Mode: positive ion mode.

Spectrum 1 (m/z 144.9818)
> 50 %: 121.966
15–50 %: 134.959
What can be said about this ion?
Tentative composition C5H2N2NaS+. This scan alone may not settle the call. Some main peaks are unassigned, so the spectrum may be mixed. Retention 7.9 min.

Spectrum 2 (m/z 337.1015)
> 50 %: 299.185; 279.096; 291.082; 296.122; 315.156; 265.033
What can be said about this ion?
Composition C18H18NaO5+; not identified further. Another ion of the same compound would help confirm this. Retention 5.5 min.

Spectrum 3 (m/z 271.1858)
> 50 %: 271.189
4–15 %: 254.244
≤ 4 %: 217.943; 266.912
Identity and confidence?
Composition C13H28NaO4+; not identified further. Another ion of the same compound would help confirm this. Retention 4.4 min.

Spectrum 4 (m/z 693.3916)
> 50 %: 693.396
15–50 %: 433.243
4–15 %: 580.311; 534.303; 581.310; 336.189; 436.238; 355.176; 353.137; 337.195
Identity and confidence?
Ion C35H54N6NaO7+, likely [M+Na]+ of C35H54N6O7; structure open. Another ion of the same compound would help confirm this. Estimated probability 0.86. Retention 3.5 min.

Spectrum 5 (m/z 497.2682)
> 50 %: 230.115
15–50 %: 497.273 [precursor]; 155.085 [C12H11+]
4–15 %: 230.064; 290.083; 197.124 [C5H17N4O4+]; 455.165; 414.196 [C17H28N5O7+ (C5H9N lost)]; 229.157 [C16H21O+]; 393.196 [C20H29N2O6+]
Annotation?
[M+H]+ of C22H36N6O7; a weak lead is CCC(C)C(NC(=O)C1CCCN1C(=O)CN)C(=O)N1CCCC1C(=O)NC(CC(N)=O)C(=O)O or something close to it. Class: Polypeptides. This scan alone may not settle the call. Estimated probability 0.52. Retention 2.2 min.
Candidates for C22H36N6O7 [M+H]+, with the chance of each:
  30% CCC(C)C(NC(=O)C1CCCN1C(=O)CN)C(=O)N1CCCC1C(=O)NC(CC(N)=O)C(=O)O
  9% CC(C)CC(NC(=O)C1CCCN1C(=O)CN)C(=O)N1CCCC1C(=O)NC(CC(N)=O)C(=O)O (in silico)
  61% other

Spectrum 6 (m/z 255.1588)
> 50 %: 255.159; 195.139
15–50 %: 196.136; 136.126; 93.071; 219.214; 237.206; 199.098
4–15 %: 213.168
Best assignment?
Composition C14H23O4+; not identified further. This scan alone may not settle the call. Retention 4.5 min.

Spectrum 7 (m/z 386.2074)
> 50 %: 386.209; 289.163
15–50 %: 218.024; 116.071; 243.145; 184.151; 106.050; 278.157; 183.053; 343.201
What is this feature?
Mass differences fit HNCO to 343.201. Fragments with one fitting formula: 116.071 C5H10NO2+. Retention 2.8 min.

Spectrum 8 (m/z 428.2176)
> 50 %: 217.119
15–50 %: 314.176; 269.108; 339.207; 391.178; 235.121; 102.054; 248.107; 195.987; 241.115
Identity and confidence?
Fragments with one fitting formula: 102.054 C4H8NO2+. Retention 2.3 min.

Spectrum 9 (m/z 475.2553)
> 50 %: 475.253 [precursor]
15–50 %: 233.127 [C13H17N2O2+]; 197.125 [C5H17N4O4+]; 169.131; 376.188
4–15 %: 261.122 [C14H17N2O3+]; 218.118 [C13H16NO2+]; 169.090; 197.083; 279.136
Best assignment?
Ion C24H35N4O6+, likely [M+H]+ of C24H34N4O6; structure open. This scan alone may not settle the call. Estimated probability 0.84. Retention 2.5 min.
Candidates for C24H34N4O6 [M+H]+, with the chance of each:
  15% CC(C)C(N)C(=O)N1CCCC1C(=O)NC(Cc1ccc(O)cc1)C(=O)N1CCCC1C(=O)O (in silico)
  85% other

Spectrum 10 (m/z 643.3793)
> 50 %: 643.382 [precursor]
15–50 %: 183.150 [C10H19N2O+]; 342.238; 343.240
4–15 %: 302.153 [C21H20NO+]; 284.140; 420.150 [C18H22N5O7+]; 484.286; 211.132 [C12H19O3+]; 252.123
What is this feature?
Tentative composition C33H51N6O7+. The call may need more than this one scan. Estimated probability 0.59. Retention 3.6 min.

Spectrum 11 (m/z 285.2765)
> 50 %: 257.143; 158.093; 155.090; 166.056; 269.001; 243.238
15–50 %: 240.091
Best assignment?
Tentative composition C18H37O2+. This scan alone may not settle the call. Retention 1.5 min.

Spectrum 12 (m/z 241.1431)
> 50 %: 181.121 [C11H17O2+ (C2H4O2 lost)]
15–50 %: 123.119; 196.140; 218.985; 223.138
Annotation?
Tentative composition C13H21O4+. Estimated probability 0.62. Retention 5.0 min.
Candidates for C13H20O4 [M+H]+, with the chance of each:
  14% methyl 2-hydroxy-4-oxo-6-pentylcyclohex-2-ene-1-carboxylate, CCCCCC1CC(=O)C=C(O)C1C(=O)OC
  86% other

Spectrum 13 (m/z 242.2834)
> 50 %: 242.284 [precursor]
15–50 %: 99.117 [C7H15+]; 186.992
Identity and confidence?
Tentative composition C16H36N+. This scan alone may not settle the call. Estimated probability 0.82. Retention 7.3 min.

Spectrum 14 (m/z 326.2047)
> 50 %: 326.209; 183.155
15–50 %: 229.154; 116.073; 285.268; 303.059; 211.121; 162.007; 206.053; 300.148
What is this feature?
Tentative composition C16H28N3O4+. This scan alone may not settle the call. Some main peaks are unassigned, so the spectrum may be mixed. Retention 2.2 min.

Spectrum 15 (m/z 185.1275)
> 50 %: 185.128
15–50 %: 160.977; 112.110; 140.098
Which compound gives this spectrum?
Tentative composition C9H17N2O2+. This scan alone may not settle the call. Retention 2.3 min.

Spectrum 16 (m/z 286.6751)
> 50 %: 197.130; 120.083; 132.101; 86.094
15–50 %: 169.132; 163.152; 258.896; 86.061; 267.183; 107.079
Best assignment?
Fragments with one fitting formula: 86.094 C5H12N+, 86.061 C4H8NO+. Retention 3.4 min.

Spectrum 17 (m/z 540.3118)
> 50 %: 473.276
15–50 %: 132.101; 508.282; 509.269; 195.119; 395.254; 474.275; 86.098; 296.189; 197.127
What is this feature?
Mass differences fit CH5N to 509.269, CH4O to 508.282. Fragments with one fitting formula: 86.098 C5H12N+. Retention 4.1 min.

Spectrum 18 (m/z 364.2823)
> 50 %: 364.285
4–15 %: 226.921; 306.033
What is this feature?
Composition C20H39NNaO3+; not identified further. Another ion of the same compound would help confirm this. Retention 7.2 min.

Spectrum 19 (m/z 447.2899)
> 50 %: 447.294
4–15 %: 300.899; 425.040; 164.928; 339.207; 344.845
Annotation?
Tentative composition C21H44NaO8+. Another ion of the same compound would help confirm this. Retention 4.1 min.

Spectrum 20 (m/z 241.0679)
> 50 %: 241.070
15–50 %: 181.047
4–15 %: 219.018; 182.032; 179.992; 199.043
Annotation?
Tentative composition C9H14NaO6+. Retention 2.9 min.

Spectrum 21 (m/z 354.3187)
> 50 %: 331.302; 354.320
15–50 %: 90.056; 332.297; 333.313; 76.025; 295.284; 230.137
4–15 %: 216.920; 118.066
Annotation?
Fragments with one fitting formula: 90.056 C3H8NO2+. Retention 7.6 min.

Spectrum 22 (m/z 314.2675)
> 50 %: 90.056 [C3H8NO2+]; 314.270 [precursor]
4–15 %: 255.225; 296.262; 90.032 [C6H4N+]; 192.112; 109.103; 225.228; 312.231; 213.146 [C12H21O3+]
Which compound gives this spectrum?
Tentatively the lipid FA 15:0 amide of alanine (C18H35NO3, [M+H]+). Estimated probability 0.57. Retention 6.6 min.

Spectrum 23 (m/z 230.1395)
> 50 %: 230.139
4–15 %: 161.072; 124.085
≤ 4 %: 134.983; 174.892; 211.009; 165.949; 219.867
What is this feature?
Tentative composition C12H16N5+. Another ion of the same compound would help confirm this. Retention 10.0 min.

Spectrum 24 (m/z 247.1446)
> 50 %: 247.141 [precursor]
15–50 %: 175.128; 120.080 [C8H10N+]
4–15 %: 174.131; 82.043; 165.100 [C9H13N2O+ (C5H6O lost)]
Which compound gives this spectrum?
Tentative composition C14H19N2O2+. This scan alone may not settle the call. Estimated probability 0.90. Retention 3.1 min.

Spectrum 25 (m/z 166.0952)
> 50 %: 166.097 [precursor]
4–15 %: 124.087 [C6H10N3+ (C2H2O lost)]; 149.021
Best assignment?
Ion C8H12N3O+, likely [M+H]+ of C8H11N3O; structure open. Class: Organonitrogen compounds. This scan alone may not settle the call. Estimated probability 0.84. Retention 8.7 min.

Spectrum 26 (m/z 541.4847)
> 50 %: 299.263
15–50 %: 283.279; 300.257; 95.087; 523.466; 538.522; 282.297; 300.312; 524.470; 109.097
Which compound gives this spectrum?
Tentative composition C33H65O5+. This scan alone may not settle the call. Some main peaks are unassigned, so the spectrum may be mixed. Retention 8.8 min.

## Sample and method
Organism or sample type: Staphylococcus aureus
Acquired on: maXis
Extract: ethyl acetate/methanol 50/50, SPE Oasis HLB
Material: bacterial isolate extract
Clinical group: atopic dermatitis
Project: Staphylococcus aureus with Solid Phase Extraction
